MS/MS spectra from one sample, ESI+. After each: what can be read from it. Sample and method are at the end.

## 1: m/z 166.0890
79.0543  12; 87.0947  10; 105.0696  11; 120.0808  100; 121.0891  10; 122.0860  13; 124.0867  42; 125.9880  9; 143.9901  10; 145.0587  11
Formula: undetermined. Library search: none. It comes off at 4.9 min.

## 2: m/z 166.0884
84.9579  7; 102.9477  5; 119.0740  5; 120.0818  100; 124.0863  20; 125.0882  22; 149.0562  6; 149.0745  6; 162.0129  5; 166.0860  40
Mass differences fit CH2O2 to 120.0818. Fragments with one fitting formula: 120.0818 C8H10N+. Commonly read as 120.0818 (phenylalanine immonium), though other structures fit. Formula: undetermined. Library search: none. It comes off at 4.9 min.

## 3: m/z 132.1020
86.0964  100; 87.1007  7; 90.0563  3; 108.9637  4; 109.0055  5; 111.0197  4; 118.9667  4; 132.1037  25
Tentatively Leucine, CC(C)CC(N)C(=O)O or a related isomer (C6H13NO2, [M+H]+). Likely class: Carboxylic acids and derivatives. This scan alone may not settle the call. (p = 0.57). It comes off at 4.9 min.
Candidates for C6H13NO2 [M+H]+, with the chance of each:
  0.57 Leucine, CC(C)CC(N)C(=O)O
  0.06 Isoleucine, CCC(C)C(N)C(=O)O
  0.37 something else
Peak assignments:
  m/z 86.0964 C5H12N+ (loss of CH2O2)

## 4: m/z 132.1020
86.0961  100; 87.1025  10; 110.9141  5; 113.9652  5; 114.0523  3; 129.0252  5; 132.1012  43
Tentatively Leucine, CC(C)CC(N)C(=O)O or a related isomer (C6H13NO2, [M+H]+). Likely class: Carboxylic acids and derivatives. (p = 0.61). It comes off at 5.0 min.
Candidates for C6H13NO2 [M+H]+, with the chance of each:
  0.61 Leucine, CC(C)CC(N)C(=O)O
  0.07 Isoleucine, CCC(C)C(N)C(=O)O
  0.32 something else
Peak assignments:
  m/z 86.0961 C5H12N+ (loss of CH2O2)
  m/z 132.1012 precursor

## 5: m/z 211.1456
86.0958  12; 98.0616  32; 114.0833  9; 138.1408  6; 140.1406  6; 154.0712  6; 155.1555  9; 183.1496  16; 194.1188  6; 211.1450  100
Tentative composition C11H19N2O2+. It comes off at 5.0 min.

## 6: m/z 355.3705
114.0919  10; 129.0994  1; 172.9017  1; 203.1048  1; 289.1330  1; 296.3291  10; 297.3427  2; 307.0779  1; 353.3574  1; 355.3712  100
Fragments with one fitting formula: 114.0919 C6H12NO+. Formula: undetermined. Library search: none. It comes off at 5.0 min.

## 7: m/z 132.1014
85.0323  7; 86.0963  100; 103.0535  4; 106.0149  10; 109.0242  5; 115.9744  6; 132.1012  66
Tentative composition C6H14NO2+. (p = 0.73). It comes off at 5.1 min.
Peak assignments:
  m/z 86.0963 C5H12N+ (loss of CH2O2)
  m/z 132.1012 precursor

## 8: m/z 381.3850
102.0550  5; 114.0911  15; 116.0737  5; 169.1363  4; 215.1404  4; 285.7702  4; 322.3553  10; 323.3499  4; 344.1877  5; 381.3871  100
Fragments with one fitting formula: 102.0550 C4H8NO2+. Formula: undetermined. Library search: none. It comes off at 5.2 min.

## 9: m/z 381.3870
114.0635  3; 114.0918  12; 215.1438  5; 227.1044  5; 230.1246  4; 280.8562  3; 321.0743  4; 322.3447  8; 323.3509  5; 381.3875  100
Fragments with one fitting formula: 114.0918 C6H12NO+. Formula: undetermined. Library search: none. It comes off at 5.2 min.

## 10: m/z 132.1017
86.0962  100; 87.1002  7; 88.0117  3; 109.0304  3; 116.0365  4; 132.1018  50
Tentatively Leucine, CC(C)CC(N)C(=O)O or a related isomer (C6H13NO2, [M+H]+). Likely class: Carboxylic acids and derivatives. This scan alone may not settle the call. (p = 0.60). It comes off at 5.2 min.
Candidates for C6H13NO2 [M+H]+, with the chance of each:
  0.60 Leucine, CC(C)CC(N)C(=O)O
  0.05 Isoleucine, CCC(C)C(N)C(=O)O
  0.35 something else
Peak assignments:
  m/z 86.0962 C5H12N+ (loss of CH2O2)
  m/z 132.1018 precursor

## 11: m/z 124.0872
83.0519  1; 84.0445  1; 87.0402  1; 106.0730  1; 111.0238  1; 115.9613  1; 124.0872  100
Tentative composition C6H10N3+. It comes off at 5.4 min.

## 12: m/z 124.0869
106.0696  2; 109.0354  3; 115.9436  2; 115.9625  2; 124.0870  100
Tentative composition C6H10N3+. It comes off at 5.4 min.

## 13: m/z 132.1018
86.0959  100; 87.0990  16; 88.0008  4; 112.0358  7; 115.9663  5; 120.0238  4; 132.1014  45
Tentatively Leucine, CC(C)CC(N)C(=O)O or a related isomer (C6H13NO2, [M+H]+). Likely class: Carboxylic acids and derivatives. (p = 0.52). It comes off at 5.4 min.
Candidates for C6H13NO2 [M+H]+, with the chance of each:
  0.52 Leucine, CC(C)CC(N)C(=O)O
  0.07 Isoleucine, CCC(C)C(N)C(=O)O
  0.41 something else
Peak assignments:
  m/z 86.0959 C5H12N+ (loss of CH2O2)
  m/z 132.1014 precursor

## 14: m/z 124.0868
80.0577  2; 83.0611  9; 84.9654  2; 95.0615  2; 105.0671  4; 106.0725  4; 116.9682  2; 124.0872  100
Tentative composition C6H10N3+. It comes off at 5.4 min.

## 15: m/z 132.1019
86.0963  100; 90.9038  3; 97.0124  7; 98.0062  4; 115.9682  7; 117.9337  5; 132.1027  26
Tentatively Leucine, CC(C)CC(N)C(=O)O or a related isomer (C6H13NO2, [M+H]+). Likely class: Carboxylic acids and derivatives. (p = 0.52). It comes off at 5.4 min.
Candidates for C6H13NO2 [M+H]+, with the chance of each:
  0.52 Leucine, CC(C)CC(N)C(=O)O
  0.07 Isoleucine, CCC(C)C(N)C(=O)O
  0.41 something else
Peak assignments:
  m/z 86.0963 C5H12N+ (loss of CH2O2)
  m/z 132.1027 precursor

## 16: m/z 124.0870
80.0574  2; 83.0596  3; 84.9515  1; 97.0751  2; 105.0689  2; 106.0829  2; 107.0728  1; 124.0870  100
Ion formula C6H10N3+; adduct and structure open. It comes off at 5.4 min.

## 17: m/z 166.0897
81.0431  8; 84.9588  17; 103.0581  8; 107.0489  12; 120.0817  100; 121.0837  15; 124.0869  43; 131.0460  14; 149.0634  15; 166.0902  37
Mass differences fit NH3 to 149.0634. Formula: undetermined. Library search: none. It comes off at 5.4 min.

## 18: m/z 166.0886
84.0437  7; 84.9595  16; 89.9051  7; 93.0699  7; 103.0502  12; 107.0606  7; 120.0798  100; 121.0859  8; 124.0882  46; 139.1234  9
Formula: undetermined. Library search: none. It comes off at 5.4 min.

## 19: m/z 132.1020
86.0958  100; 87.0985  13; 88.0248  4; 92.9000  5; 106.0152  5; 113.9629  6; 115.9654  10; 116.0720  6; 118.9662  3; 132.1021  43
Likely formula C6H13NO2 ([M+H]+, ion C6H14NO2+). Likely class: Carboxylic acids and derivatives. This scan alone may not settle the call. (p = 0.93). It comes off at 5.4 min.
Candidates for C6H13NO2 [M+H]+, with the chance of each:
  0.47 Leucine, CC(C)CC(N)C(=O)O
  0.06 Isoleucine, CCC(C)C(N)C(=O)O
  0.47 something else
Peak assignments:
  m/z 86.0958 C5H12N+ (loss of CH2O2)
  m/z 132.1021 precursor

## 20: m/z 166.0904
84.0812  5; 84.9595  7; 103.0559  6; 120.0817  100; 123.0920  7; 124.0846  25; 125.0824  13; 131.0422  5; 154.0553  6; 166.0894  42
Formula: undetermined. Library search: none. It comes off at 5.4 min.

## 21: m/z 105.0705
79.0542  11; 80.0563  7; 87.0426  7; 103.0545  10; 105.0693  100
Ion formula C8H9+; adduct and structure open. It comes off at 5.4 min.

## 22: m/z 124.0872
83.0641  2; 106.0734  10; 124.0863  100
Ion formula C6H10N3+; adduct and structure open. This scan alone may not settle the call. It comes off at 5.5 min.

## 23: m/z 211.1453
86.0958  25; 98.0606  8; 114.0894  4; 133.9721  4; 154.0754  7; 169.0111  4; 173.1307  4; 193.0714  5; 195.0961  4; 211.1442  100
Likely formula C11H18N2O2 ([M+H]+, ion C11H19N2O2+). It comes off at 5.5 min.

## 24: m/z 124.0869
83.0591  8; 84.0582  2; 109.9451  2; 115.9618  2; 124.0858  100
Tentative composition C6H10N3+. This scan alone may not settle the call. It comes off at 5.5 min.

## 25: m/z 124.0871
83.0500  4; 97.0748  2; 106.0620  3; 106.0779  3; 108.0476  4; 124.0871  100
Likely formula C6H9N3 ([M+H]+, ion C6H10N3+). It comes off at 5.6 min.

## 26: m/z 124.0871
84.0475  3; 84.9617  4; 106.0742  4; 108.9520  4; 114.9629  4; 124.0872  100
Tentative composition C6H10N3+. It comes off at 5.7 min.

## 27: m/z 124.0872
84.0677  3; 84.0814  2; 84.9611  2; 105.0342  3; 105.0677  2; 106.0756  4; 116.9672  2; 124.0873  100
Tentative composition C6H10N3+. It comes off at 5.7 min.

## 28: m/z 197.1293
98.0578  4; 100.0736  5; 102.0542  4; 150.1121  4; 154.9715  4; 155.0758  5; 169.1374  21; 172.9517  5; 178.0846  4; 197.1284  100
Tentative composition C10H17N2O2+. It comes off at 5.8 min.

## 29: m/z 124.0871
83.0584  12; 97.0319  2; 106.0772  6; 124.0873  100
Tentative composition C6H10N3+. It comes off at 5.9 min.

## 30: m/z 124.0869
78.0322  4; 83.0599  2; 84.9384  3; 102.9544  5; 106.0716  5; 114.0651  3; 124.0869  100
Ion formula C6H10N3+; adduct and structure open. This scan alone may not settle the call. It comes off at 5.9 min.

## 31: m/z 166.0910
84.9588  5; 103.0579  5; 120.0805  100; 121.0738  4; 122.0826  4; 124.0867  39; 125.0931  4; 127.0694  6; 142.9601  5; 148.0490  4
Formula: undetermined. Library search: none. It comes off at 6.0 min.

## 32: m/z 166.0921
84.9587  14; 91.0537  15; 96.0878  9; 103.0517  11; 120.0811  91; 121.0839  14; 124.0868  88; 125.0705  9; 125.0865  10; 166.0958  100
Formula: undetermined. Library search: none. It comes off at 6.0 min.

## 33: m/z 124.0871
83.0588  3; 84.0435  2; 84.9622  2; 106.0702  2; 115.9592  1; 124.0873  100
Ion formula C6H10N3+; adduct and structure open. This scan alone may not settle the call. It comes off at 6.0 min.

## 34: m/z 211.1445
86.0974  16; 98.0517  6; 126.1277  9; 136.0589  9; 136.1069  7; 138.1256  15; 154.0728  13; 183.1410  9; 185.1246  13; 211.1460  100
Fragments with one fitting formula: 126.1277 C8H16N+, 86.0974 C5H12N+. Commonly read as 86.0974 (leucine or isoleucine immonium), though other structures fit. Formula: undetermined. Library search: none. It comes off at 6.1 min.

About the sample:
Source: Escherichia coli
MS platform: maXis 4G
Preparation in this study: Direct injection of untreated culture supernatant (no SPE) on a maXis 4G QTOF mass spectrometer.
Material: culture supernatant
Setting: American Gut bloom isolates
Method: direct injection, maXis 4G
Extract: untreated, no SPE
Dataset: AMG Bloom Attack untreated supernatant
Keywords: bloom, bacteria, cultures
Accession: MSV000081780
